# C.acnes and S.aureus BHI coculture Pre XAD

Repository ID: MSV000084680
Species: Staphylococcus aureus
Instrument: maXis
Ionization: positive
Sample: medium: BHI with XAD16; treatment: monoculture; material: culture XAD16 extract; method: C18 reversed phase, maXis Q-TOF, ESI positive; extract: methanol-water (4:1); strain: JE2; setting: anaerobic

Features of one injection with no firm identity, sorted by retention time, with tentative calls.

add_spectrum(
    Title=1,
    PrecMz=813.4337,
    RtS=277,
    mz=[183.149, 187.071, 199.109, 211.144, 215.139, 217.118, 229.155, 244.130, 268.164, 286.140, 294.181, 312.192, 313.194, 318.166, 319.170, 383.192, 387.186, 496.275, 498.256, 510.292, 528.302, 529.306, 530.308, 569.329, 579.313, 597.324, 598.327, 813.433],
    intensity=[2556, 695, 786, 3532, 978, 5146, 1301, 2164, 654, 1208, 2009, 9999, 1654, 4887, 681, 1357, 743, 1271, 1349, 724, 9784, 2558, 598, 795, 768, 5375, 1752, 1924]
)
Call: C36H61N8O13+; most likely C36H60N8O13 as [M+H]+. No structure assigned.
Fragment ions: 183.149 = C10H19N2O+ | 187.071 = C7H11N2O4+ | 211.144 = C11H19N2O2+ | 215.139 = C10H19N2O3+ | 229.155 = C11H21N2O3+ | 294.181 = C15H24N3O3+ | 813.433 = C36H61N8O13+ (precursor)

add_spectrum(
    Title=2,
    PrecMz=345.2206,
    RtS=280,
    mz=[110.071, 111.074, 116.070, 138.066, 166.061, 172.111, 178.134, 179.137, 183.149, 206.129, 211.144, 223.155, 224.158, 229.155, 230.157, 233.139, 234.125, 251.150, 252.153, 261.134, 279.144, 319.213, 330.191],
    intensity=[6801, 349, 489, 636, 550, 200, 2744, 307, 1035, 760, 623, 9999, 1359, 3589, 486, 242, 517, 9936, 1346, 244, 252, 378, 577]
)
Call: Probably not a sample metabolite as such: magnesium adduct ion, MgC13H34N2O5Na+.

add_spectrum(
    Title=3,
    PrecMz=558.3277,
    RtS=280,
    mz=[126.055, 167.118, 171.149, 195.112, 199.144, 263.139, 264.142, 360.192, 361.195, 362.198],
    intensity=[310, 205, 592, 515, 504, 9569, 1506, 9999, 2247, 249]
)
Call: Likely CC(C)C(N)C(=O)NC(C(=O)N1CCCC1C(=O)N1CCCC1C(=O)NC(Cc1ccccc1)C(=O)O)C(C)C or a close isomer (C29H43N5O6, [M+H]+). Class: Polypeptides.
Fragment ions: 171.149 = C9H19N2O+ | 195.112 = C10H15N2O2+ | 199.144 = C10H19N2O2+ | 263.139 = C14H19N2O3+ | 360.192 = C19H26N3O4+
Chance of each structure for C29H43N5O6 [M+H]+: 78% CC(C)C(N)C(=O)NC(C(=O)N1CCCC1C(=O)N1CCCC1C(=O)NC(Cc1ccccc1)C(=O)O)C(C)C | 22% none of these

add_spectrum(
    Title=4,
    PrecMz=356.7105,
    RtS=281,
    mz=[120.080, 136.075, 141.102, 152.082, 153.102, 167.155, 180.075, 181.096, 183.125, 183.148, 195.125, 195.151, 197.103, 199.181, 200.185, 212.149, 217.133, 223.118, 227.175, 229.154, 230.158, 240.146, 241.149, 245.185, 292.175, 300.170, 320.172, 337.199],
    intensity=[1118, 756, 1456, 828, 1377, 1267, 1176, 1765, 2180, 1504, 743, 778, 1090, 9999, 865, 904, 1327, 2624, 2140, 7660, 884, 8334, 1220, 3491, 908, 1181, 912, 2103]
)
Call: Not annotated.

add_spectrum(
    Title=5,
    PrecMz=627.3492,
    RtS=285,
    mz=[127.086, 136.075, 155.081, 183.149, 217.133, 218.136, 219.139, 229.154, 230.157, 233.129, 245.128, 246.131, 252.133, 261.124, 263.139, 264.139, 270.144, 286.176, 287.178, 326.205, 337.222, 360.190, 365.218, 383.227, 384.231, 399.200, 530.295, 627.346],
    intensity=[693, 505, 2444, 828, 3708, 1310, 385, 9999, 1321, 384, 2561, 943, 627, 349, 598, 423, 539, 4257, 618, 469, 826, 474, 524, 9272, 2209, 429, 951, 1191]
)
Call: Tentatively Isoleucine, L-prolyl-phenylalanyl-prolylglycyl-prolyl-, CCC(C)C(NC(=O)C1CCCN1C(=O)CNC(=O)C1CCCN1C(=O)C(Cc1ccccc1)NC(=O)C1CCCN1)C(=O)O or a related isomer (C32H46N6O7, [M+H]+). Class: Polypeptides.
Fragment ions: 127.086 = C6H11N2O+ | 136.075 = C8H10NO+ | 155.081 = C7H11N2O2+ | 183.149 = C10H19N2O+ | 217.133 = C13H17N2O+ | 229.154 = C11H21N2O3+ | 245.128 = C14H17N2O2+ | 252.133 = C12H18N3O3+ | 263.139 = C14H19N2O3+ | 264.139 = C18H18NO+ | 270.144 = C12H20N3O4+ | 286.176 = C13H24N3O4+ | 365.218 = C18H29N4O4+ | 383.227 = C18H31N4O5+ | 530.295 = C27H40N5O6+ | 627.346 = C32H47N6O7+ (precursor)
Chance of each structure for C32H46N6O7 [M+H]+: 70% Isoleucine, L-prolyl-phenylalanyl-prolylglycyl-prolyl-, CCC(C)C(NC(=O)C1CCCN1C(=O)CNC(=O)C1CCCN1C(=O)C(Cc1ccccc1)NC(=O)C1CCCN1)C(=O)O | 3% CC(C)CC(NC(=O)C1CCCN1C(=O)CNC(=O)C1CCCN1C(=O)C(Cc1ccccc1)NC(=O)C1CCCN1)C(=O)O (in silico) | 27% none of these

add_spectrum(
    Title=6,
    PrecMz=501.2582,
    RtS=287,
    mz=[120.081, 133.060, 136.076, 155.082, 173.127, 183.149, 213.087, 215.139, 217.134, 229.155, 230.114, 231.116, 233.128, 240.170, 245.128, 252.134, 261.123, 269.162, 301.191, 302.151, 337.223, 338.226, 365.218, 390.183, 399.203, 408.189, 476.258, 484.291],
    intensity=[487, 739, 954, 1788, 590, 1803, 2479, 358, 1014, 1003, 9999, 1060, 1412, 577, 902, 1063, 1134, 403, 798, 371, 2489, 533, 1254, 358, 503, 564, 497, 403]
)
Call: Tentative formulas, best first: C27H37N2O7+ 0.25. Fragments with one fitting formula: 136.076 C8H10NO+.

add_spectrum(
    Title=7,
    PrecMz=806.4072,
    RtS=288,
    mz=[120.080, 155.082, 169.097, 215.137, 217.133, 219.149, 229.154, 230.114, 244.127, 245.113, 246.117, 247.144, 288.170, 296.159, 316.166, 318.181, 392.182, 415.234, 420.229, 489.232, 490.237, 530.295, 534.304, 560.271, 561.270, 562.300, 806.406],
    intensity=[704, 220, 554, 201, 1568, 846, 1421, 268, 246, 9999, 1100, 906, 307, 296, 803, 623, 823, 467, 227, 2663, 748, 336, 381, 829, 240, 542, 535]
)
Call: Tentatively CC(NC(=O)C(NC(=O)C(N)Cc1ccccc1)C(C)C)C(=O)N1CCCC1C(=O)NC(Cc1ccccc1)C(=O)N1CCCC1C(=O)NC(CCC(=O)O)C(=O)O or a related isomer (C41H55N7O10, [M+H]+). Class: Carboxylic acids and derivatives.
Fragment ions: 120.080 = C8H10N+ | 169.097 = C8H13N2O2+ | 217.133 = C13H17N2O+ | 219.149 = C13H19N2O+ | 229.154 = C11H21N2O3+ | 247.144 = C14H19N2O2+ | 316.166 = C17H22N3O3+ | 318.181 = C17H24N3O3+ | 560.271 = C27H38N5O8+ | 806.406 = C41H56N7O10+ (precursor)
Chance of each structure for C41H55N7O10 [M+H]+: 60% CC(NC(=O)C(NC(=O)C(N)Cc1ccccc1)C(C)C)C(=O)N1CCCC1C(=O)NC(Cc1ccccc1)C(=O)N1CCCC1C(=O)NC(CCC(=O)O)C(=O)O | 40% none of these

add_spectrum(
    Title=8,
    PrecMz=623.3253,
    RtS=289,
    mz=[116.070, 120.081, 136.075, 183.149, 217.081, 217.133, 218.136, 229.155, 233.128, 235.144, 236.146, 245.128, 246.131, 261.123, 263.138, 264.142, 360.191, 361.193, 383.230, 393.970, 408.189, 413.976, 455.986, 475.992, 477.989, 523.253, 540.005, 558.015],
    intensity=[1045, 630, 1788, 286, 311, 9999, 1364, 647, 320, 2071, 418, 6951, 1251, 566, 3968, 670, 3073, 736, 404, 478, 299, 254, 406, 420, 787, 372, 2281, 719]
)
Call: Fragments with one fitting formula: 120.081 C8H10N+, 116.070 C5H10NO2+.

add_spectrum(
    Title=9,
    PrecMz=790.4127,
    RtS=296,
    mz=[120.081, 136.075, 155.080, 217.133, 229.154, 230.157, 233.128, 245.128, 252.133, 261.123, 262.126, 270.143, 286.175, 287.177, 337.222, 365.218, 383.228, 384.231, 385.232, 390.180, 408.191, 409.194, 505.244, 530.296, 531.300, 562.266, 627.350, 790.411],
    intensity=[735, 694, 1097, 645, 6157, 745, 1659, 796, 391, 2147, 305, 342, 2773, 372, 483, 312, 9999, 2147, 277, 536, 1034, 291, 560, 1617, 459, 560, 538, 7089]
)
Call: Likely CCC(C)C(NC(=O)C1CCCN1C(=O)CNC(=O)C1CCCN1C(=O)C(Cc1ccccc1)NC(=O)C1CCCN1C(=O)C(N)Cc1ccc(O)cc1)C(=O)O or a close isomer (C41H55N7O9, [M+H]+).
Fragment ions: 120.081 = C8H10N+ | 136.075 = C8H10NO+ | 217.133 = C13H17N2O+ | 229.154 = C11H21N2O3+ | 233.128 = C13H17N2O2+ | 245.128 = C14H17N2O2+ | 261.123 = C14H17N2O3+ | 286.175 = C13H24N3O4+ | 562.266 = C30H36N5O6+ | 790.411 = C41H56N7O9+ (precursor)
Chance of each structure for C41H55N7O9 [M+H]+: 72% CCC(C)C(NC(=O)C1CCCN1C(=O)CNC(=O)C1CCCN1C(=O)C(Cc1ccccc1)NC(=O)C1CCCN1C(=O)C(N)Cc1ccc(O)cc1)C(=O)O | 28% none of these

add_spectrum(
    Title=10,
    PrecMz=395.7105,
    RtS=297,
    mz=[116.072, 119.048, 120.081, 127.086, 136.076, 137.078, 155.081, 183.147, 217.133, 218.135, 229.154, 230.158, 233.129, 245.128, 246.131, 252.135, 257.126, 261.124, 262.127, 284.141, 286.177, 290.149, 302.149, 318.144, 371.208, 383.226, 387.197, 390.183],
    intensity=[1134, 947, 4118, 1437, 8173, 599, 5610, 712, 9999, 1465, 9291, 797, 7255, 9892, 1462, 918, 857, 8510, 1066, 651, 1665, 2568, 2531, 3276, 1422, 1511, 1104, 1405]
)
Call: Fragments with one fitting formula: 136.076 C8H10NO+, 120.081 C8H10N+. Possible markers: 136.076 (tyrosine immonium), 120.081 (phenylalanine immonium).

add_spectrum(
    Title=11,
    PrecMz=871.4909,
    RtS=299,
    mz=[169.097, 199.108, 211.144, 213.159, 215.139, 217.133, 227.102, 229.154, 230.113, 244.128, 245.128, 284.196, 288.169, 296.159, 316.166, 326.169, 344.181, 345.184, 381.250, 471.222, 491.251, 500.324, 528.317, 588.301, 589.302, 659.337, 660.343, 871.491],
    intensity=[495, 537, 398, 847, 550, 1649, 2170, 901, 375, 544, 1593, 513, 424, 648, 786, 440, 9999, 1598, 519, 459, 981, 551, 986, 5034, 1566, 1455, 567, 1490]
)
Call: C43H67N8O11+; most likely C43H66N8O11 as [M+H]+. No structure assigned.
Fragment ions: 169.097 = C8H13N2O2+ | 199.108 = C9H15N2O3+ | 213.159 = C11H21N2O2+ | 215.139 = C10H19N2O3+ | 217.133 = C13H17N2O+ | 227.102 = C10H15N2O4+ | 229.154 = C11H21N2O3+ | 244.128 = C10H18N3O4+ | 245.128 = C14H17N2O2+ | 284.196 = C14H26N3O3+ | 316.166 = C17H22N3O3+ | 871.491 = C43H67N8O11+ (precursor)

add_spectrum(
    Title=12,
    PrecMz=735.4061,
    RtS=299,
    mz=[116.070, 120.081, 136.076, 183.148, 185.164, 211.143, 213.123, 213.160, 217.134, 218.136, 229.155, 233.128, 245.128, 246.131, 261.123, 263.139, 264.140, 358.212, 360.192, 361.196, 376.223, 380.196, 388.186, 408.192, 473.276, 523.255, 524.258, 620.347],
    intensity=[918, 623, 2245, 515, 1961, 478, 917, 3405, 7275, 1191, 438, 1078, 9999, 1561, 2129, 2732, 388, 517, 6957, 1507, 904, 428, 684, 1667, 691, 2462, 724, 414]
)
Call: Tentatively CC(C)CC(N)C(=O)NC(C(=O)NC(Cc1ccc(O)cc1)C(=O)N1CCCC1C(=O)NC(Cc1ccccc1)C(=O)N1CCCC1C(=O)O)C(C)C or a related isomer (C39H54N6O8, [M+H]+). Class: Polypeptides.
Fragment ions: 116.070 = C5H10NO2+ | 120.081 = C8H10N+ | 136.076 = C8H10NO+ | 185.164 = C10H21N2O+ | 211.143 = C11H19N2O2+ | 213.123 = C10H17N2O3+ | 213.160 = C11H21N2O2+ | 217.134 = C13H17N2O+ | 229.155 = C11H21N2O3+ | 233.128 = C13H17N2O2+ | 245.128 = C14H17N2O2+ | 261.123 = C14H17N2O3+ | 263.139 = C14H19N2O3+ | 358.212 = C20H28N3O3+ | 360.192 = C19H26N3O4+ | 376.223 = C20H30N3O4+ | 380.196 = C22H26N3O3+ | 388.186 = C20H26N3O5+ | 408.192 = C23H26N3O4+ | 473.276 = C25H37N4O5+ | 523.255 = C28H35N4O6+
Chance of each structure for C39H54N6O8 [M+H]+: 38% CC(C)CC(N)C(=O)NC(C(=O)NC(Cc1ccc(O)cc1)C(=O)N1CCCC1C(=O)NC(Cc1ccccc1)C(=O)N1CCCC1C(=O)O)C(C)C | 3% CCC(C)C(NC(=O)C(N)C(C)C)C(=O)NC(Cc1ccc(O)cc1)C(=O)N1CCCC1C(=O)NC(Cc1ccccc1)C(=O)N1CCCC1C(=O)O (in silico) | 59% none of these

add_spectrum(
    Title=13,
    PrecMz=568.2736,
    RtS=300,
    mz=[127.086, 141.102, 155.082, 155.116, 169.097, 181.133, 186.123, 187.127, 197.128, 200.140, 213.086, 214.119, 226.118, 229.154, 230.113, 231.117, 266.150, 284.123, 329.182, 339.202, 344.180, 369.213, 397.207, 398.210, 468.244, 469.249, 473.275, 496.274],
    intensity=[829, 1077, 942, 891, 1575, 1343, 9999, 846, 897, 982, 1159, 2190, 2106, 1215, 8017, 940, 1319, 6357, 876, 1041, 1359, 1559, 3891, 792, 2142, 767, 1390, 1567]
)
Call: Ion formula probably C24H38N7O9+. The call may need more than this one scan.
Fragment ions: 127.086 = C6H11N2O+ | 141.102 = C7H13N2O+ | 155.082 = C7H11N2O2+ | 169.097 = C8H13N2O2+ | 181.133 = C10H17N2O+ | 186.123 = C8H16N3O2+ | 197.128 = C10H17N2O2+ | 213.086 = C9H13N2O4+ | 214.119 = C9H16N3O3+ | 226.118 = C10H16N3O3+ | 229.154 = C11H21N2O3+ | 266.150 = C13H20N3O3+ | 284.123 = C12H18N3O5+ | 397.207 = C18H29N4O6+ | 468.244 = C21H34N5O7+ | 473.275 = C23H35N7O4+•

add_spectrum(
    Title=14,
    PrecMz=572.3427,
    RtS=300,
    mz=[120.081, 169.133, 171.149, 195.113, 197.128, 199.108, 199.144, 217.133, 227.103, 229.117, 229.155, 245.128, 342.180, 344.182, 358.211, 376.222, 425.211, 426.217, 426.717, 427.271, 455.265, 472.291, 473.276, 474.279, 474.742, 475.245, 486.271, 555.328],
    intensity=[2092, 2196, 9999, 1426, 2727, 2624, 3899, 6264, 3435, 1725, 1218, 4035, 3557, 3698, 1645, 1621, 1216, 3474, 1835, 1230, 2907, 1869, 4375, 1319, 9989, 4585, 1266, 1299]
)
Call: Tentatively CC(C)CC(NC(=O)C(Cc1ccccc1)NC(=O)C1CCCN1C(=O)C1CCCN1C(=O)C(N)C(C)C)C(=O)O or a related isomer (C30H45N5O6, [M+H]+). Class: Polypeptides. This scan alone may not settle the call.
Fragment ions: 120.081 = C8H10N+ | 169.133 = C9H17N2O+ | 171.149 = C9H19N2O+ | 195.113 = C10H15N2O2+ | 197.128 = C10H17N2O2+ | 199.108 = C9H15N2O3+ | 199.144 = C10H19N2O2+ | 217.133 = C13H17N2O+ | 227.103 = C10H15N2O4+ | 229.117 = C10H17N2O4+ | 229.155 = C11H21N2O3+ | 245.128 = C14H17N2O2+ | 342.180 = C19H24N3O3+ | 344.182 = C15H26N3O6+ | 358.211 = C20H28N3O3+ | 376.222 = C20H30N3O4+ | 425.211 = C27H27N3O2+• | 426.217 = C27H28N3O2+ | 427.271 = C24H35N4O3+ | 455.265 = C25H35N4O4+ | 472.291 = C25H38N5O4+ | 473.276 = C25H37N4O5+ | 475.245 = C28H33N3O4+• | 486.271 = C25H36N5O5+
Chance of each structure for C30H45N5O6 [M+H]+: 51% CC(C)CC(NC(=O)C(Cc1ccccc1)NC(=O)C1CCCN1C(=O)C1CCCN1C(=O)C(N)C(C)C)C(=O)O | 4% CCC(C)C(NC(=O)C(Cc1ccccc1)NC(=O)C1CCCN1C(=O)C1CCCN1C(=O)C(N)C(C)C)C(=O)O (in silico) | 45% none of these

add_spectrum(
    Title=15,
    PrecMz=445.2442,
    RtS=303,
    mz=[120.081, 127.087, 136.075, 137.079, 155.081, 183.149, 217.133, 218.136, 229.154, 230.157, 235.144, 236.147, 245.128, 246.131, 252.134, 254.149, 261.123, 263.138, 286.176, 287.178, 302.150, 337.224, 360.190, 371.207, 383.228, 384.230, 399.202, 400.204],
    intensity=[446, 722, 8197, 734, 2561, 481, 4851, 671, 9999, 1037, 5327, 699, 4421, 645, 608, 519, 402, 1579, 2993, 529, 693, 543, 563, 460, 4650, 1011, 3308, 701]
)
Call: Tentative formulas, best first: C23H33N4O5+ 0.22. Precursor loses C2H6O to 399.202. Fragments with one fitting formula: 127.087 C6H11N2O+.

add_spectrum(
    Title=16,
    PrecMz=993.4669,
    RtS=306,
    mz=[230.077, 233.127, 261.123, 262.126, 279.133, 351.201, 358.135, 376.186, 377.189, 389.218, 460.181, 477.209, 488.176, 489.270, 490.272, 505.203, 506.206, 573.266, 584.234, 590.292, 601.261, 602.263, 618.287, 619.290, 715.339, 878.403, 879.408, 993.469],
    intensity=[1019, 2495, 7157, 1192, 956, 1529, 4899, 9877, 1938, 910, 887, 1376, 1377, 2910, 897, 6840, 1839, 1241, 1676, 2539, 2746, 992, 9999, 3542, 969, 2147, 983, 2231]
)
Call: C47H65N10O14+; most likely C47H64N10O14 as [M+H]+. No structure assigned.
Fragment ions: 230.077 = C8H12N3O5+ | 233.127 = C13H17N2O2+ | 261.123 = C14H17N2O3+ | 279.133 = C14H19N2O4+ | 993.469 = C47H65N10O14+ (precursor)

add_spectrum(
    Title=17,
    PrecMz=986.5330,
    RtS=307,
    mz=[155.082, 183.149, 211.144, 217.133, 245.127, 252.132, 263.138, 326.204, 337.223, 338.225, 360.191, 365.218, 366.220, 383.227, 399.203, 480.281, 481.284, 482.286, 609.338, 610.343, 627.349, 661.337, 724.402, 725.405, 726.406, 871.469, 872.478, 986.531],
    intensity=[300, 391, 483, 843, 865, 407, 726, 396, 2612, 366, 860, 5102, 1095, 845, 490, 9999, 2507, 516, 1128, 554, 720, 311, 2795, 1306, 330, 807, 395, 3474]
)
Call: Tentatively CCC(C)C(NC(=O)C1CCCN1C(=O)CNC(=O)C1CCCN1C(=O)C(Cc1ccccc1)NC(=O)C1CCCN1C(=O)C(Cc1ccc(O)cc1)NC(=O)C(N)C(C)C)C(=O)N1CCCC1C(=O)O or a related isomer (C51H71N9O11, [M+H]+). Class: Carboxylic acids and derivatives.
Fragment ions: 211.144 = C11H19N2O2+ | 217.133 = C13H17N2O+ | 245.127 = C14H17N2O2+ | 263.138 = C14H19N2O3+ | 986.531 = C51H72N9O11+ (precursor)
Chance of each structure for C51H71N9O11 [M+H]+: 53% CCC(C)C(NC(=O)C1CCCN1C(=O)CNC(=O)C1CCCN1C(=O)C(Cc1ccccc1)NC(=O)C1CCCN1C(=O)C(Cc1ccc(O)cc1)NC(=O)C(N)C(C)C)C(=O)N1CCCC1C(=O)O | 3% CC(C)CC(NC(=O)C1CCCN1C(=O)CNC(=O)C1CCCN1C(=O)C(Cc1ccccc1)NC(=O)C1CCCN1C(=O)C(Cc1ccc(O)cc1)NC(=O)C(N)C(C)C)C(=O)N1CCCC1C(=O)O (in silico) | 44% none of these

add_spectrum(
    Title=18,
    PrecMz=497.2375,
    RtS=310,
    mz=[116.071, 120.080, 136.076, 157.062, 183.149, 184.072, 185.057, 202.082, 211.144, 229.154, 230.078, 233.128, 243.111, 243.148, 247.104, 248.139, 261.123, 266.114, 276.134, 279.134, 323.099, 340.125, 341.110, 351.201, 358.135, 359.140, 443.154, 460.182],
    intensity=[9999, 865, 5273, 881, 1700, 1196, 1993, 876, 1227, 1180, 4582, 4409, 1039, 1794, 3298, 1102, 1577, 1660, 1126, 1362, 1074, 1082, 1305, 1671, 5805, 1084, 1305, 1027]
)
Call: Fragments with one fitting formula: 136.076 C8H10NO+, 120.080 C8H10N+, 116.071 C5H10NO2+. Possible markers: 136.076 (tyrosine immonium).

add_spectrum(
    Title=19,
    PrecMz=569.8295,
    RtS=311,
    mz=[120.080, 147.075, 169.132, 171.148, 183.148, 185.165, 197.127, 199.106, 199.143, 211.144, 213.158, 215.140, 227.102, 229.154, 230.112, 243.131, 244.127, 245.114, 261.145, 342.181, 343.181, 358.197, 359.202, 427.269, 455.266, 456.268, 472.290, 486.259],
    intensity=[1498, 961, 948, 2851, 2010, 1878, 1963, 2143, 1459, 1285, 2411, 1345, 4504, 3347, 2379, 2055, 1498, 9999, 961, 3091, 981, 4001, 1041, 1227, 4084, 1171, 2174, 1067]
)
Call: Fragments with one fitting formula: 147.075 C5H11N2O3+, 120.080 C8H10N+.
